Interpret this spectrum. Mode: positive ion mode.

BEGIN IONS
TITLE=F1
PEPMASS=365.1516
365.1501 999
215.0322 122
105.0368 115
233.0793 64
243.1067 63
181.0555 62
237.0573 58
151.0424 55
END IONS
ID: Best ion formula, uncertain: C19H22N2NaO4+. Another ion of the same compound would help confirm this. Eluted at 187 s.

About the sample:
Species: Homo sapiens
Acquired on: maXis
Study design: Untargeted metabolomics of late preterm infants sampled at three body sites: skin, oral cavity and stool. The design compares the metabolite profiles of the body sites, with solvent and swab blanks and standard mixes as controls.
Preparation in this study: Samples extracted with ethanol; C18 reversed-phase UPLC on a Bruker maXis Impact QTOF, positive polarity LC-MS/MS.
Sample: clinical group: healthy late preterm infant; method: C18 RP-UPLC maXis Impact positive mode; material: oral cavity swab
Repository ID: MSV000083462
